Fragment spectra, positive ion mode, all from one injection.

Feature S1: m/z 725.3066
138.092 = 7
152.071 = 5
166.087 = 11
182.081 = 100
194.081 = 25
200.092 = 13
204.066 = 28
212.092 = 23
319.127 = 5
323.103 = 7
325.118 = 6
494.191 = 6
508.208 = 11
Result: Fragments with one fitting formula: 166.087 C9H12NO2+, 152.071 C8H10NO2+, 138.092 C8H12NO+. No formula scored well. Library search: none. RT = 164 s

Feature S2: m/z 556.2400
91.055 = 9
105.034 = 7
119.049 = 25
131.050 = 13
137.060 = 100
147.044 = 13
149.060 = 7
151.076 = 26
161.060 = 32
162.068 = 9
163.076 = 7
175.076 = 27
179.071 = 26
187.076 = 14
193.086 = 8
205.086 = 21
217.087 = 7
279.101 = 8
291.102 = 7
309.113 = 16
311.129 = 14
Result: [M+NH4]+ of C26H34O12; a weak lead is COc1cc(C(OC2OC(CO)C(O)C(O)C2O)C(CO)Oc2ccc(C=CCO)cc2OC)ccc1O or something close to it. Estimated probability 0.53. RT = 136 s.
Annotated peaks: m/z 291.102 C19H15O3+; m/z 279.101 C18H15O3+; m/z 205.086 C12H13O3+; m/z 193.086 C11H13O3+; m/z 187.076 C12H11O2+; m/z 179.071 C10H11O3+; m/z 175.076 C11H11O2+; m/z 163.076 C10H11O2+; m/z 161.060 C10H9O2+; m/z 151.076 C9H11O2+; m/z 149.060 C9H9O2+; m/z 147.044 C9H7O2+; m/z 137.060 C8H9O2+; m/z 131.050 C9H7O+; m/z 119.049 C8H7O+; m/z 105.034 C7H5O+; m/z 91.055 C7H7+
Structure candidates for C26H34O12 [M+NH4]+, most likely first: Citrusin A, COc1cc(C=CCO)ccc1OC(CO)C(O)c1ccc(OC2OC(CO)C(O)C(O)C2O)c(OC)c1 (0.30); COc1ccc(C(OC2OC(CO)C(O)C(O)C2O)C(CO)Oc2ccc(C=CCO)cc2OC)cc1O (0.13); COc1cc(C(OC2OC(CO)C(O)C(O)C2O)C(CO)Oc2ccc(C=CCO)cc2OC)ccc1O (0.11); COc1cc(C(O)C(CO)Oc2ccc(C=CCOC3OC(CO)C(O)C(O)C3O)cc2OC)ccc1O (0.07); COc1cc(C(O)C(COC2OC(CO)C(O)C(O)C2O)Oc2ccc(C=CCO)cc2OC)ccc1O (0.07); none of these (0.32)

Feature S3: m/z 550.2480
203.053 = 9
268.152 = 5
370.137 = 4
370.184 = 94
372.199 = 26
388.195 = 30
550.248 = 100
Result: C22H41NNaO13+; most likely C22H41NO13 as [M+Na]+. No structure assigned. Estimated probability 0.75. RT = 123 s.
Annotated peaks: m/z 550.248 precursor; m/z 388.195 C16H31NNaO8+ (C6H10O5 lost); m/z 372.199 C16H31NNaO7+ (C6H10O6 lost); m/z 370.184 C16H29NNaO7+ (C6H12O6 lost); m/z 268.152 C12H23NNaO4+; m/z 203.053 C6H12NaO6+

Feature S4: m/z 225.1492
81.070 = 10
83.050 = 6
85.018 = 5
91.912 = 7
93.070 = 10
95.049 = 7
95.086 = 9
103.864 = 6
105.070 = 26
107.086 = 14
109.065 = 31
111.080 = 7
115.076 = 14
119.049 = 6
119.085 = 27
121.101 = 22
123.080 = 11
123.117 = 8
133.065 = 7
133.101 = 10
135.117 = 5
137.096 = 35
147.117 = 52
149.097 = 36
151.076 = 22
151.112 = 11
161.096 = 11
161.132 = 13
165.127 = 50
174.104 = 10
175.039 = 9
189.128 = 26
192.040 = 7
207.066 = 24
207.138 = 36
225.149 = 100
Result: C13H21O3+; most likely C13H20O3 as [M+H]+. No structure assigned. Estimated probability 0.88. RT = 128 s.
Annotated peaks: m/z 225.149 precursor; m/z 207.138 C13H19O2+ (H2O lost); m/z 189.128 C13H17O+ (2 H2O lost); m/z 174.104 C12H14O+•; m/z 165.127 C11H17O+ (C2H4O2 lost); m/z 161.132 C12H17+ (CH2O2 + H2O lost); m/z 161.096 C11H13O+ (C2H8O2 lost); m/z 151.112 C10H15O+ (C3H6O2 lost); m/z 151.076 C9H11O2+ (C4H10O lost); m/z 149.097 C10H13O+ (C3H8O2 lost); m/z 147.117 C11H15+ (C2H6O3 lost); m/z 137.096 C9H13O+ (C4H8O2 lost); m/z 135.117 C10H15+ (C3H6O3 lost); m/z 133.101 C10H13+ (C3H8O3 lost); m/z 123.117 C9H15+ (C4H6O3 lost); m/z 123.080 C8H11O+ (C5H10O2 lost); m/z 121.101 C9H13+ (C4H8O3 lost); m/z 119.085 C9H11+ (C4H10O3 lost); m/z 119.049 C8H7O+ (C5H14O2 lost); m/z 115.076 C6H11O2+ (C7H10O lost); m/z 111.080 C7H11O+ (C6H10O2 lost); m/z 109.065 C7H9O+ (C6H12O2 lost); m/z 107.086 C8H11+ (C5H10O3 lost); m/z 105.070 C8H9+ (C5H12O3 lost); m/z 95.086 C7H11+ (C6H10O3 lost); m/z 95.049 C6H7O+ (C7H14O2 lost); m/z 93.070 C7H9+ (C6H12O3 lost); m/z 83.050 C5H7O+ (C8H14O2 lost); m/z 81.070 C6H9+ (C7H12O3 lost)

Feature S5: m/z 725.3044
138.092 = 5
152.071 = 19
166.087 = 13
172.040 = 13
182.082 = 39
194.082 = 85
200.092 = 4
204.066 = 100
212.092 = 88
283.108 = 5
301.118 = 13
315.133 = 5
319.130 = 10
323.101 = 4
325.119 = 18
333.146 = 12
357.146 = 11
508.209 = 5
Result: Fragments with one fitting formula: 166.087 C9H12NO2+, 152.071 C8H10NO2+, 138.092 C8H12NO+. No formula scored well. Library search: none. RT = 160 s

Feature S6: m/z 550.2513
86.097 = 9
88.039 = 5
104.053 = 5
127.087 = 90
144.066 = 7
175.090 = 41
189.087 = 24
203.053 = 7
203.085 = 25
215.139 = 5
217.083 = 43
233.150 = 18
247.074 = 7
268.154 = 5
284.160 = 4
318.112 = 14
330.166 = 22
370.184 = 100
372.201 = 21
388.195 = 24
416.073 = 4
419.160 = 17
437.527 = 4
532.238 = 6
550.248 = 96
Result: Fragments with one fitting formula: 144.066 C6H10NO3+, 127.087 C6H11N2O+, 88.039 C3H6NO2+, 86.097 C5H12N+. No formula scored well. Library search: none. RT = 124 s

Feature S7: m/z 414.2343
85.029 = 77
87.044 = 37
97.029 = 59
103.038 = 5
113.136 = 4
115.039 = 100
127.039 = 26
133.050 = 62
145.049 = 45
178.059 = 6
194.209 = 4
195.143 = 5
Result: [M+NH4]+ of C17H32O10; a weak lead is hexyl 6-O-pentopyranosylhexopyranoside, CCCCCCOC1OC(COC2OCC(O)C(O)C2O)C(O)C(O)C1O or something close to it. Likely class: Fatty Acyls. Estimated probability 0.53. RT = 151 s.
Annotated peaks: m/z 145.049 C6H9O4+; m/z 133.050 C5H9O4+; m/z 127.039 C6H7O3+; m/z 115.039 C5H7O3+; m/z 103.038 C4H7O3+; m/z 97.029 C5H5O2+; m/z 87.044 C4H7O2+; m/z 85.029 C4H5O2+
Structure candidates for C17H32O10 [M+NH4]+, most likely first: hexyl 6-O-pentopyranosylhexopyranoside, CCCCCCOC1OC(COC2OCC(O)C(O)C2O)C(O)C(O)C1O (0.42); 1-Hexanol arabinosylglucoside, CCCCCCOC1OC(COC2OC(CO)C(O)C2O)C(O)C(O)C1O (0.09); none of these (0.49)

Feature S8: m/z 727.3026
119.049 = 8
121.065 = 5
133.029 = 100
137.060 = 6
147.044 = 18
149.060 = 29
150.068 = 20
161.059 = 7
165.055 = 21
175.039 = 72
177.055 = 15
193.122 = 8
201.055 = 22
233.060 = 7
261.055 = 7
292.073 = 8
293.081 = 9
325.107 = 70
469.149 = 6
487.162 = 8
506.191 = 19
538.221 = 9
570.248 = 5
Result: Fragments with one fitting formula: 137.060 C8H9O2+, 121.065 C8H9O+. Formula candidates: C44H43N2O8+ (95% of fragment height). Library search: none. RT = 168 s

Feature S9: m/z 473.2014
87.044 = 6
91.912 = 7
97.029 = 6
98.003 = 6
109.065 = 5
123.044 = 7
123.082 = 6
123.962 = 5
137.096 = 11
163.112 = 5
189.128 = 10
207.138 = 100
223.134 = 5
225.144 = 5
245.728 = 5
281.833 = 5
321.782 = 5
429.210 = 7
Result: C22H33O11+; most likely C22H32O11 as [M+H]+. No structure assigned. This scan alone may not settle the call. Estimated probability 0.81. RT = 157 s.
Annotated peaks: m/z 223.134 C13H19O3+; m/z 207.138 C13H19O2+; m/z 189.128 C13H17O+; m/z 163.112 C11H15O+; m/z 137.096 C9H13O+; m/z 123.082 C8H11O+; m/z 123.044 C7H7O2+; m/z 109.065 C7H9O+; m/z 97.029 C5H5O2+; m/z 87.044 C4H7O2+

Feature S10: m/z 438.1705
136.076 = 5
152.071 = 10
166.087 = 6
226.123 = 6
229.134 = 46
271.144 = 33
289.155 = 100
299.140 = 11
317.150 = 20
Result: Fragments with one fitting formula: 166.087 C9H12NO2+, 152.071 C8H10NO2+, 136.076 C8H10NO+. Formula candidates: C20H28N3O6S+ (88% of fragment height). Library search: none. RT = 145 s

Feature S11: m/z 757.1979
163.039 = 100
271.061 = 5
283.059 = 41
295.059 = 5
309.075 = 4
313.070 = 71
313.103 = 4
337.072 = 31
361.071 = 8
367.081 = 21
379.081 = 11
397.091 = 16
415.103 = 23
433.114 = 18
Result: [M+H]+ of C36H36O18; a weak lead is O=C(C=Cc1ccc(O)c(O)c1)OCC1OC(OC2C(c3c(O)cc4oc(-c5ccc(O)cc5)cc(=O)c4c3O)OC(CO)C(O)C2O)C(O)C(O)C1O or something close to it. Estimated probability 0.53. RT = 158 s.
Annotated peaks: m/z 433.114 C21H21O10+; m/z 415.103 C21H19O9+; m/z 397.091 C21H17O8+; m/z 379.081 C21H15O7+; m/z 367.081 C20H15O7+; m/z 361.071 C21H13O6+; m/z 337.072 C19H13O6+; m/z 313.070 C17H13O6+; m/z 309.075 C18H13O5+; m/z 271.061 C15H11O5+; m/z 163.039 C9H7O3+
Structure candidates for C36H36O18 [M+H]+, most likely first: O=C(C=Cc1ccc(O)c(O)c1)OCC1OC(OC2C(c3c(O)cc4oc(-c5ccc(O)cc5)cc(=O)c4c3O)OC(CO)C(O)C2O)C(O)C(O)C1O (0.23); Isovitexin 7-O-(6'''-caffeoyl)-glucopyranoside, O=C(C=Cc1ccc(O)c(O)c1)OCC1OC(Oc2cc3oc(-c4ccc(O)cc4)cc(=O)c3c(O)c2C2OC(CO)C(O)C(O)C2O)C(O)C(O)C1O (0.08); none of these (0.69)

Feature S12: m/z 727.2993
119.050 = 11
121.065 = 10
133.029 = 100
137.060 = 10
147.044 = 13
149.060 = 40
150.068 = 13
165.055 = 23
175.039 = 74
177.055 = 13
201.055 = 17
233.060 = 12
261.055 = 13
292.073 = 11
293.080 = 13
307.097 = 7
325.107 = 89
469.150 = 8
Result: Fragments with one fitting formula: 137.060 C8H9O2+, 121.065 C8H9O+. Formula candidates: C38H47O14+ (100% of fragment height). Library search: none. RT = 169 s

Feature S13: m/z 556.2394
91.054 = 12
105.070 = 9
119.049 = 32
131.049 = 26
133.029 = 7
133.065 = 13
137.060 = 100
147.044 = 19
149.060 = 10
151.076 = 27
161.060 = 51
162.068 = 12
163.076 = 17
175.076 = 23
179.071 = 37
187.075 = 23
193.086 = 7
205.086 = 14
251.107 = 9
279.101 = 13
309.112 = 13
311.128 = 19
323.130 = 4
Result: [M+NH4]+ of C26H34O12; a weak lead is COc1cc(C(OC2OC(CO)C(O)C(O)C2O)C(CO)Oc2ccc(C=CCO)cc2OC)ccc1O or something close to it. Estimated probability 0.53. RT = 130 s.
Annotated peaks: m/z 279.101 C18H15O3+; m/z 251.107 C17H15O2+; m/z 205.086 C12H13O3+; m/z 193.086 C11H13O3+; m/z 187.075 C12H11O2+; m/z 179.071 C10H11O3+; m/z 175.076 C11H11O2+; m/z 163.076 C10H11O2+; m/z 162.068 C10H10O2+•; m/z 161.060 C10H9O2+; m/z 151.076 C9H11O2+; m/z 149.060 C9H9O2+; m/z 147.044 C9H7O2+; m/z 137.060 C8H9O2+; m/z 133.065 C9H9O+; m/z 133.029 C8H5O2+; m/z 131.049 C9H7O+; m/z 119.049 C8H7O+; m/z 105.070 C8H9+; m/z 91.054 C7H7+
Structure candidates for C26H34O12 [M+NH4]+, most likely first: Citrusin A, COc1cc(C=CCO)ccc1OC(CO)C(O)c1ccc(OC2OC(CO)C(O)C(O)C2O)c(OC)c1 (0.30); COc1ccc(C(OC2OC(CO)C(O)C(O)C2O)C(CO)Oc2ccc(C=CCO)cc2OC)cc1O (0.13); COc1cc(C(OC2OC(CO)C(O)C(O)C2O)C(CO)Oc2ccc(C=CCO)cc2OC)ccc1O (0.11); COc1cc(C(O)C(CO)Oc2ccc(C=CCOC3OC(CO)C(O)C(O)C3O)cc2OC)ccc1O (0.07); COc1cc(C(O)C(COC2OC(CO)C(O)C(O)C2O)Oc2ccc(C=CCO)cc2OC)ccc1O (0.07); none of these (0.32)

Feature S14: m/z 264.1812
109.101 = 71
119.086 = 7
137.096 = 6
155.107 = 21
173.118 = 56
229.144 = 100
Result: Tentatively the lipid MG 9:1;O (C12H22O5, [M+NH4]+). Estimated probability 0.57. RT = 168 s.
Annotated peaks: m/z 229.144 C12H21O4+ (H2O + NH3 lost); m/z 173.118 C9H17O3+ (C3H9NO2 lost); m/z 155.107 C9H15O2+ (C3H11NO3 lost); m/z 137.096 C9H13O+ (C3H13NO4 lost); m/z 119.086 C9H11+ (C3H15NO5 lost); m/z 109.101 C8H13+ (C4H13NO5 lost)

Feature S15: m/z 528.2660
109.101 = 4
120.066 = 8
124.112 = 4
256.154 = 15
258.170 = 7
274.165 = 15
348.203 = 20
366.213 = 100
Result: C22H42NO13+; most likely C22H41NO13 as [M+H]+. No structure assigned. Estimated probability 0.85. RT = 128 s.
Annotated peaks: m/z 366.213 C16H32NO8+ (C6H10O5 lost); m/z 348.203 C16H30NO7+ (C6H12O6 lost); m/z 274.165 C13H24NO5+; m/z 258.170 C13H24NO4+; m/z 256.154 C13H22NO4+; m/z 124.112 C8H14N+; m/z 120.066 C4H10NO3+; m/z 109.101 C8H13+

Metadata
Organism: Cucumis melo
Acquired on: Q Exactive
Sample: treatment: Pseudomonas 1606 and 3610 together; material: stem 2
Title: bacterized plants
Keywords: Bacterized plants
Repository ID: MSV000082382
